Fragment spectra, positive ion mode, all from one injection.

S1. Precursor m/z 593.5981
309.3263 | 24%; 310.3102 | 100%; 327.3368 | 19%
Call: The ion is C38H77N2O2+. It comes off at 1504 s.

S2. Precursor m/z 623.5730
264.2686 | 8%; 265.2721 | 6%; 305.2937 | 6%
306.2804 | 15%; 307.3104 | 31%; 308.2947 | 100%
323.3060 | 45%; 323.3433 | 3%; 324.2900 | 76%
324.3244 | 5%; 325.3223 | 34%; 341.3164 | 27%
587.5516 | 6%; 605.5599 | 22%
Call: C38H75N2O4+; most likely C38H74N2O4 as [M+H]+. No structure assigned. It comes off at 1501 s.

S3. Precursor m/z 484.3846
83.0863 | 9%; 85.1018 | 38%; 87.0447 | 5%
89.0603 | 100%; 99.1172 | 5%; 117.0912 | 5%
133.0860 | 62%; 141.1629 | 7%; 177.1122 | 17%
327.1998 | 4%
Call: Tentatively CCCCCCCCCCOCCOCCOCCOCCOCCOCCOCCO or a related isomer (C24H50O8, [M+NH4]+). Likely class: Organooxygen compounds. It comes off at 1503 s.
Chance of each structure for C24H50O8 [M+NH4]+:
CCCCCCCCCCOCCOCCOCCOCCOCCOCCOCCO (54%)
not listed (46%)
Peak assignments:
177.1122 C8H17O4+
133.0860 C6H13O3+
117.0912 C6H13O2+
99.1172 C7H15+
89.0603 C4H9O2+
87.0447 C4H7O2+
85.1018 C6H13+
83.0863 C6H11+

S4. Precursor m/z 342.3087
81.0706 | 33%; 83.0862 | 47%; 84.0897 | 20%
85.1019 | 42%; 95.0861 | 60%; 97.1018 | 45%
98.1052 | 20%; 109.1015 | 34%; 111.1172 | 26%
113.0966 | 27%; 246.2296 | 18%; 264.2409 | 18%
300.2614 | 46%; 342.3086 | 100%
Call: Small ions: 113.0966 C7H13O+, 111.1172 C8H15+, 109.1015 C8H13+, 97.1018 C7H13+, 95.0861 C7H11+, 85.1019 C6H13+, 83.0862 C6H11+, 81.0706 C6H9+. It comes off at 1500 s.

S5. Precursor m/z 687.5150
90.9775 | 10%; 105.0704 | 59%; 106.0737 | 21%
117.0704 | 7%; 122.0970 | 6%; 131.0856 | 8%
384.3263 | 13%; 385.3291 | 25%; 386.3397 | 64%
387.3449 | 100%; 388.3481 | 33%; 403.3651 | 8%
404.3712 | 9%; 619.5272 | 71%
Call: Small ions: 131.0856 C10H11+, 122.0970 C8H12N+, 117.0704 C9H9+, 105.0704 C8H9+. It comes off at 1501 s.

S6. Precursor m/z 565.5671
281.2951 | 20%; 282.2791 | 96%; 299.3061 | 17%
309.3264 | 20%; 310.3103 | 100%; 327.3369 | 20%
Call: The ion is C36H73N2O2+. It comes off at 1499 s.

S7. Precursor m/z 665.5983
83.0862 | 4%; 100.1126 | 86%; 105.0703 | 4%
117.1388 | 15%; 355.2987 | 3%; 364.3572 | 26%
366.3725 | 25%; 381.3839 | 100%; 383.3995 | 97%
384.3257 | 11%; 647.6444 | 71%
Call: Small ions: 117.1388 C6H17N2+, 100.1126 C6H14N+. It comes off at 1506 s.

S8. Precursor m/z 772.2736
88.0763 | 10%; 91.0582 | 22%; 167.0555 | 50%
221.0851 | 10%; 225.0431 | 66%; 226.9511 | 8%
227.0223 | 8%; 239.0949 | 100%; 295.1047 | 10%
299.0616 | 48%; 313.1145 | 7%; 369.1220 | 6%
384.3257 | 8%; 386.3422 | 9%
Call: Reads as siloxane background ion. It comes off at 1499 s.

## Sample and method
Species: Homo sapiens
Mass spectrometer: Exactive (Thermo Scientific)
Material: hepatoma cells
Strain: HepG2
Extract: chloroform/methanol
Treatment: palmitate
Title: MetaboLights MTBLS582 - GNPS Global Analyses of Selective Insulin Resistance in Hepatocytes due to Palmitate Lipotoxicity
